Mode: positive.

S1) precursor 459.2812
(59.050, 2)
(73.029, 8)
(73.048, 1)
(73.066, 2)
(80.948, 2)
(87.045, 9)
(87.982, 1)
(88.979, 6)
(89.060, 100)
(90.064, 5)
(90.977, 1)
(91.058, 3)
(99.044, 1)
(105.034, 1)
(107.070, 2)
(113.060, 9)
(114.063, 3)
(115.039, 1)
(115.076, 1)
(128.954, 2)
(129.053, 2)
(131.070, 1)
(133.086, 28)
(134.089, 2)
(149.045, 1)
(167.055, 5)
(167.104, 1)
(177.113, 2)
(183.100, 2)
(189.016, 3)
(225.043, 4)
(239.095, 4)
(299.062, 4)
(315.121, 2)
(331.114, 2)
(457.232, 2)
Likely decaethylene glycol, OCCOCCOCCOCCOCCOCCOCCOCCOCCOCCO (C20H42O11, [M+H]+). Likely class: Organooxygen compounds. A better scan would help confirm this. RT 2.5 min.
Ranked candidates for C20H42O11 [M+H]+: decaethylene glycol, OCCOCCOCCOCCOCCOCCOCCOCCOCCOCCO 0.81; something else 0.19
Peak assignments: 167.055 = C5H11O6+; 113.060 = C6H9O2+; 89.060 = C4H9O2+ (*CCOCCO); 87.045 = C4H7O2+; 73.029 = C3H5O2+

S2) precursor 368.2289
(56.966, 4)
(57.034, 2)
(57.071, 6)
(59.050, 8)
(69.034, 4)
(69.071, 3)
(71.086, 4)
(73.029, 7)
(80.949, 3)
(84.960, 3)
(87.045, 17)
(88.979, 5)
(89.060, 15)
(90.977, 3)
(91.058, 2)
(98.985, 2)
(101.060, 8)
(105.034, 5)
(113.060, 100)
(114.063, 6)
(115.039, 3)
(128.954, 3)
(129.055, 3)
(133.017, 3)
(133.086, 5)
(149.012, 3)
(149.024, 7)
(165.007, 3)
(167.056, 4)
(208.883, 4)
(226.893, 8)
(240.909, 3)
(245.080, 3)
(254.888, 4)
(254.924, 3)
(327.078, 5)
C16H34NO8+; most likely C16H30O8 as [M+NH4]+. No structure assigned. RT 2.6 min.
Ranked candidates for C16H30O8 [M+NH4]+: C=C(C)C(=O)OCCOCCOCCOCCOCCOCCO 0.24; something else 0.76
Peak assignments: 113.060 = C6H9O2+; 105.034 = C7H5O+; 101.060 = C5H9O2+; 89.060 = C4H9O2+; 87.045 = C4H7O2+; 73.029 = C3H5O2+; 71.086 = C5H11+; 59.050 = C3H7O+; 57.071 = C4H9+

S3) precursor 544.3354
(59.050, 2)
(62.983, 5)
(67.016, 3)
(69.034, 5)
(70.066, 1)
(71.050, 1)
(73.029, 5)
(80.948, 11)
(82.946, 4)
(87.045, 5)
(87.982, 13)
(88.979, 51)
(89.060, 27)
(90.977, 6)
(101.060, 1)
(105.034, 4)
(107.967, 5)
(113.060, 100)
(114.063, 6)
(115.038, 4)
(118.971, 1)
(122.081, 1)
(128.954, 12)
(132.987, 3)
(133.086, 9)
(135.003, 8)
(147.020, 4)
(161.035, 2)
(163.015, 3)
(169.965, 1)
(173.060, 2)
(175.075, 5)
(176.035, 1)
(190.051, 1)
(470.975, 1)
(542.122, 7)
Best ion formula, uncertain: C24H50NO12+. A better scan would help confirm this. RT 2.6 min.
Ranked candidates for C24H46O12 [M+NH4]+: C=C(C)C(=O)OCCOCCOCCOCCOCCOCCOCCOCCOCCOCCO 0.33; C#COCCOCCOCCOCCOCCOCCOCCOCCOCCOCCOCCO 0.04; something else 0.63
Peak assignments: 175.075 = C11H11O2+; 113.060 = C6H9O2+; 89.060 = C4H9O2+; 87.045 = C4H7O2+; 73.029 = C3H5O2+; 69.034 = C4H5O+

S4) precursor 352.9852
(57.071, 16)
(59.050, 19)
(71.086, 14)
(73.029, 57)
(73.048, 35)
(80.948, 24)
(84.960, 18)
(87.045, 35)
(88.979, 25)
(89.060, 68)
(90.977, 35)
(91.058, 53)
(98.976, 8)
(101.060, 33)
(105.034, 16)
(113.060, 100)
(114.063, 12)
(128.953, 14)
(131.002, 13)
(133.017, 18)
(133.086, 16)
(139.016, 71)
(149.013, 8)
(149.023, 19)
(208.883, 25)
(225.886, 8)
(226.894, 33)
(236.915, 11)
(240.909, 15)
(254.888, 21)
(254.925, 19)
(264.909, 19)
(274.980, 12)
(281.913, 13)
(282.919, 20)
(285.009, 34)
By mass alone: 89.060 C4H9O2+, 87.045 C4H7O2+, 73.029 C3H5O2+, 71.086 C5H11+, 59.050 C3H7O+, 57.071 C4H9+. Often a marker: 89.060 (polyethylene glycol unit); isomers are possible. RT 2.6 min.

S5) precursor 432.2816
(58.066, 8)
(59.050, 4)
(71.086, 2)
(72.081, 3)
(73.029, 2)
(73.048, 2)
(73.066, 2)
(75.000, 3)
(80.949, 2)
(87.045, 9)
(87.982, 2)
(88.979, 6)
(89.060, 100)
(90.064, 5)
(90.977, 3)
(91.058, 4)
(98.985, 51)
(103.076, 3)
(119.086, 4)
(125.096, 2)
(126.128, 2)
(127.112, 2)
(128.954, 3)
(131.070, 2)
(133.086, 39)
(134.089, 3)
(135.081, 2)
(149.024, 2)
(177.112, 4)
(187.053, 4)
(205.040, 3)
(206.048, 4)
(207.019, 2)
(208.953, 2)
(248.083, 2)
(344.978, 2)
Tentatively Nonaethylene glycol, OCCOCCOCCOCCOCCOCCOCCOCCOCCO (C18H38O10, [M+NH4]+). RT 2.5 min.
Ranked candidates for C18H38O10 [M+NH4]+: Nonaethylene glycol, OCCOCCOCCOCCOCCOCCOCCOCCOCCO 0.53; something else 0.47
Peak assignments: 177.112 = C8H17O4+; 119.086 = C9H11+; 89.060 = C4H9O2+; 87.045 = C4H7O2+

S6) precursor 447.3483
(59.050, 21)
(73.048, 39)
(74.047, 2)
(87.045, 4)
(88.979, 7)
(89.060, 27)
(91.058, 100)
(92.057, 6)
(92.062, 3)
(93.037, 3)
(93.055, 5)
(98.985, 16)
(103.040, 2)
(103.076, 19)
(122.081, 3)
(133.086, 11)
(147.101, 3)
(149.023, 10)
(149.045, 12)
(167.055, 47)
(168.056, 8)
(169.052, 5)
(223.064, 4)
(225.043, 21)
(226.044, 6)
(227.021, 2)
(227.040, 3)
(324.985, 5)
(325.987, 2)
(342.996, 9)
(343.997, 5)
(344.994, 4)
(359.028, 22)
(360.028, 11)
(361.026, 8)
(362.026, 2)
By mass alone: 93.055 C3H9O3+, 89.060 C4H9O2+, 59.050 C3H7O+. Often a marker: 89.060 (polyethylene glycol unit); isomers are possible. RT 2.5 min.

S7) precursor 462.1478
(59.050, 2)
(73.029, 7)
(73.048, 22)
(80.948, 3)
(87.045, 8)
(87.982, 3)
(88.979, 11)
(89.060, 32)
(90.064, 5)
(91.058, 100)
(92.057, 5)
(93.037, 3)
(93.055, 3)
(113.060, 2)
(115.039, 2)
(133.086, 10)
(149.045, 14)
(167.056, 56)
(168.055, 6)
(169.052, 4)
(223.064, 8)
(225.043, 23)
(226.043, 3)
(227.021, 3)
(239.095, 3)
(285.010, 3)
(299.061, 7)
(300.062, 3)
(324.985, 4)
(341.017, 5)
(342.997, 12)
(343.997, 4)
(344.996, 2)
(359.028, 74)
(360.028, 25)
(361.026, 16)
Likely siloxane background ion. RT 2.5 min.

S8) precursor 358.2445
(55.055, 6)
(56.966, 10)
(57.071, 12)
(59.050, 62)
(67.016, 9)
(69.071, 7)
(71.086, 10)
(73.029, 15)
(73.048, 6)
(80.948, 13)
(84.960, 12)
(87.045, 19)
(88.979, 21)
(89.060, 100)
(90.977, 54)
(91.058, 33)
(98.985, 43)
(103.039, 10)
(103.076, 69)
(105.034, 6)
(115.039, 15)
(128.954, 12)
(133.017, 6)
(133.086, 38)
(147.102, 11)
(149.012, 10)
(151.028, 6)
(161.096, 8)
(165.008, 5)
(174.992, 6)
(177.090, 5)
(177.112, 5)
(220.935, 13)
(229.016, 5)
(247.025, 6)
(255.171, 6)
Tentatively COCCOCCOCCOCCOCCOCCOCCO (C15H32O8, [M+NH4]+). RT 2.6 min.
Ranked candidates for C15H32O8 [M+NH4]+: COCCOCCOCCOCCOCCOCCOCCO 0.68; something else 0.32
Peak assignments: 177.112 = C8H17O4+; 177.090 = C11H13O2+; 161.096 = C11H13O+; 147.102 = C7H15O3+; 115.039 = C5H7O3+; 105.034 = C7H5O+; 103.076 = C5H11O2+; 103.039 = C4H7O3+; 89.060 = C4H9O2+; 87.045 = C4H7O2+; 73.029 = C3H5O2+; 71.086 = C5H11+; 69.071 = C5H9+; 59.050 = C3H7O+; 57.071 = C4H9+; 55.055 = C4H7+

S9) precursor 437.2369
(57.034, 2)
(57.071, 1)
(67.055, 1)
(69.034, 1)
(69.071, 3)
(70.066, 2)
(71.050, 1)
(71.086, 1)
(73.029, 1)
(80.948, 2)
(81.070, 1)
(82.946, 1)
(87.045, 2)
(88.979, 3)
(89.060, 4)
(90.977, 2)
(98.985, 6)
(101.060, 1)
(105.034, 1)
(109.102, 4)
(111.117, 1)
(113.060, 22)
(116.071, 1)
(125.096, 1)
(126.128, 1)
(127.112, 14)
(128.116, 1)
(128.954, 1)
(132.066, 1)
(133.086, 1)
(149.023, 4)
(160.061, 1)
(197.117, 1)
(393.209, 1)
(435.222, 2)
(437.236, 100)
By mass alone: 126.128 C8H16N+, 89.060 C4H9O2+, 87.045 C4H7O2+, 73.029 C3H5O2+, 70.066 C4H8N+, 69.071 C5H9+, 57.034 C3H5O+. Often a marker: 89.060 (polyethylene glycol unit); isomers are possible. RT 2.5 min.

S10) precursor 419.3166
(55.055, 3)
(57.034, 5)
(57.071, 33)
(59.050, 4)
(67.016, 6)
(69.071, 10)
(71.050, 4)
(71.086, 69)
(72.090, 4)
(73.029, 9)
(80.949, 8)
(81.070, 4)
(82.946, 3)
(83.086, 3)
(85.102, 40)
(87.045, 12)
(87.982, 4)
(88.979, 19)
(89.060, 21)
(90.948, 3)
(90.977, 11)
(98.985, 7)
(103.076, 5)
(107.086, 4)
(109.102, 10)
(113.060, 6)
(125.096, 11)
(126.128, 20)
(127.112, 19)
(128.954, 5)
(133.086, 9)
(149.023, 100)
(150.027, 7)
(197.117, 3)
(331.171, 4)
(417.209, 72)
C26H43O4+; most likely C26H42O4 as [M+H]+. No structure assigned. Likely class: Benzene and substituted derivatives. RT 2.5 min.
Ranked candidates for C26H42O4 [M+H]+: Maxacalcitol, C=C1C(=CC=C2CCCC3(C)C2CCC3C(C)OCCC(C)(C)O)CC(O)CC1O 0.24; bis(4,5-dimethylheptyl) benzene-1,2-dicarboxylate, CCC(C)C(C)CCCOC(=O)c1ccccc1C(=O)OCCCC(C)C(C)CC 0.06; Diisononyl phthalate, CC(C)CCCCCCOC(=O)c1ccccc1C(=O)OCCCCCCC(C)C 0.05; Octyl decyl phthalate, CCCCCCCCCCOC(=O)c1ccccc1C(=O)OCCCCCCCC 0.04; bis(4,6-dimethylheptyl) benzene-1,2-dicarboxylate, CC(C)CC(C)CCCOC(=O)c1ccccc1C(=O)OCCCC(C)CC(C)C 0.04; something else 0.57
Peak assignments: 127.112 = C8H15O+; 125.096 = C8H13O+; 113.060 = C6H9O2+; 109.102 = C8H13+; 107.086 = C8H11+; 103.076 = C5H11O2+; 87.045 = C4H7O2+; 85.102 = C6H13+; 73.029 = C3H5O2+; 71.086 = C5H11+; 71.050 = C4H7O+; 69.071 = C5H9+; 59.050 = C3H7O+; 57.071 = C4H9+; 57.034 = C3H5O+

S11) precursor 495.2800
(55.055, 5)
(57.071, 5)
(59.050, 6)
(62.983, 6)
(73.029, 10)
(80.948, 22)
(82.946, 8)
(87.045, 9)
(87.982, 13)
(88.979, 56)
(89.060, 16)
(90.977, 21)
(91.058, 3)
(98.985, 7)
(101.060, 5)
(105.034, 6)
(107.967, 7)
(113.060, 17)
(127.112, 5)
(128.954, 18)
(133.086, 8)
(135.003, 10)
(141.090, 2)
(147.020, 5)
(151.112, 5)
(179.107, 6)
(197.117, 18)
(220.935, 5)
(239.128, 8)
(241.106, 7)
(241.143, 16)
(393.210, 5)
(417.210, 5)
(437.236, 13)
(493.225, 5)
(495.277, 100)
By mass alone: 89.060 C4H9O2+, 87.045 C4H7O2+, 73.029 C3H5O2+, 59.050 C3H7O+, 57.071 C4H9+, 55.055 C4H7+. Often a marker: 89.060 (polyethylene glycol unit); isomers are possible. RT 2.6 min.

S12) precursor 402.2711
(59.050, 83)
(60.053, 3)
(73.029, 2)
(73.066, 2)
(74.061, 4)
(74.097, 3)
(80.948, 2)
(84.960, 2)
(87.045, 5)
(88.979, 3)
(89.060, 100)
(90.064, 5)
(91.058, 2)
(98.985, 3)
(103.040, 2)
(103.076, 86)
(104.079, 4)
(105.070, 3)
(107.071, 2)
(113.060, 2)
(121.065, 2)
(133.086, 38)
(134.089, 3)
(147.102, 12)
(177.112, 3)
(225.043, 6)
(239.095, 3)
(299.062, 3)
Tentatively COCCOCCOCCOCCOCCOCCOCCOCCO (C17H36O9, [M+NH4]+). Likely class: Organooxygen compounds. RT 2.6 min.
Ranked candidates for C17H36O9 [M+NH4]+: COCCOCCOCCOCCOCCOCCOCCOCCO 0.57; something else 0.43
Peak assignments: 147.102 = C7H15O3+; 103.076 = C5H11O2+; 89.060 = C4H9O2+; 87.045 = C4H7O2+; 59.050 = C3H7O+

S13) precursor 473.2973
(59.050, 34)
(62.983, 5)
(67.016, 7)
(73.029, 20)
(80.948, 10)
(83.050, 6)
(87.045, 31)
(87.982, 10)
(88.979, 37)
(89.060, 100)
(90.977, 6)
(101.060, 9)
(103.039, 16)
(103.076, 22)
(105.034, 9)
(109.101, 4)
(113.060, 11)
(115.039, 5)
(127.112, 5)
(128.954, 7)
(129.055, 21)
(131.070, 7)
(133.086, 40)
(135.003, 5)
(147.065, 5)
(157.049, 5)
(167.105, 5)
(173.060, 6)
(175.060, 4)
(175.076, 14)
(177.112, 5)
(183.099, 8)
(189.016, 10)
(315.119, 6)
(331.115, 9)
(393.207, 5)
Best ion formula, uncertain: C21H45O11+. Another ion of the same compound would help confirm this. RT 2.5 min.
Peak assignments: 177.112 = C8H17O4+; 175.076 = C11H11O2+; 175.060 = C7H11O5+; 157.049 = C7H9O4+; 147.065 = C6H11O4+; 131.070 = C6H11O3+; 129.055 = C6H9O3+; 127.112 = C8H15O+; 115.039 = C5H7O3+; 113.060 = C6H9O2+; 109.101 = C8H13+; 105.034 = C7H5O+; 103.076 = C5H11O2+; 103.039 = C4H7O3+; 101.060 = C5H9O2+; 89.060 = C4H9O2+; 87.045 = C4H7O2+; 83.050 = C5H7O+; 73.029 = C3H5O2+; 59.050 = C3H7O+

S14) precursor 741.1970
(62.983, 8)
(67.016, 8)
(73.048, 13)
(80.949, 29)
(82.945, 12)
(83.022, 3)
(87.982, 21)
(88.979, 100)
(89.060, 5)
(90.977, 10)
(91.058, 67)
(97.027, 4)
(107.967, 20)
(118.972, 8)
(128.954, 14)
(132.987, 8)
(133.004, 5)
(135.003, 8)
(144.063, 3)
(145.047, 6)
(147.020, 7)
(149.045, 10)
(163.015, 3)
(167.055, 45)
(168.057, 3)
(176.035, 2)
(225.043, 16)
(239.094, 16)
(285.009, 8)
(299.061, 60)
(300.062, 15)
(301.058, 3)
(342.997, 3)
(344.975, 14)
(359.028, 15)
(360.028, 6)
Likely siloxane background ion. A better scan would help confirm this. RT 2.5 min.

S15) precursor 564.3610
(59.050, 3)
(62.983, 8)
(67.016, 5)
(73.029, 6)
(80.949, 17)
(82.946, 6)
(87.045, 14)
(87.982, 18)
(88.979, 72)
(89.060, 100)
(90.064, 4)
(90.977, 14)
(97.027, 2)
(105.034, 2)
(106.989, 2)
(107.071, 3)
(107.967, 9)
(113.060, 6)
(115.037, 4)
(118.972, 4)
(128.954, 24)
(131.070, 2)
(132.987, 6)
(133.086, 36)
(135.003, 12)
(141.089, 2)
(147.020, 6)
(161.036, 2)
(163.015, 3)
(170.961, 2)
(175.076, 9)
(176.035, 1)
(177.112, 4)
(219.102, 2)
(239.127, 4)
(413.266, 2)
Likely dodecaethylene glycol, OCCOCCOCCOCCOCCOCCOCCOCCOCCOCCOCCOCCO (C24H50O13, [M+NH4]+). Much of the strong signal is not assigned to this ion. RT 2.6 min.

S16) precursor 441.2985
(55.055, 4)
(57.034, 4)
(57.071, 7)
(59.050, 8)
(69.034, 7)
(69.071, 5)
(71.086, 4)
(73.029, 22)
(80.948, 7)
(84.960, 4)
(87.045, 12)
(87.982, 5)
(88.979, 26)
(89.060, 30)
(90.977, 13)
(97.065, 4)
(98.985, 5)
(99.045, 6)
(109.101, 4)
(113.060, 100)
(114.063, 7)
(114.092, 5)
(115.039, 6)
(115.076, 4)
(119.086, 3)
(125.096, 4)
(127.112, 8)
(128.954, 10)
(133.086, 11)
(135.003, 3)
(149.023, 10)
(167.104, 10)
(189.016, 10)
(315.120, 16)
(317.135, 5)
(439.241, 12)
C26H42NaO4+; most likely C26H42O4 as [M+Na]+. No structure assigned. Likely class: Benzene and substituted derivatives. Another ion of the same compound would help confirm this. RT 2.5 min.
Peak assignments: 189.016 = C8H6NaO4+; 167.104 = C8H16NaO2+; 127.112 = C8H15O+; 115.076 = C6H11O2+; 115.039 = C5H7O3+; 113.060 = C6H9O2+; 109.101 = C8H13+; 99.045 = C5H7O2+; 87.045 = C4H7O2+; 73.029 = C3H5O2+; 71.086 = C5H11+; 69.071 = C5H9+; 69.034 = C4H5O+; 59.050 = C3H7O+; 57.071 = C4H9+

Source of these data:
Source: Theonella swinhoei
Mass spectrometer: Q Exactive
Strain: yellow chemotype
Study: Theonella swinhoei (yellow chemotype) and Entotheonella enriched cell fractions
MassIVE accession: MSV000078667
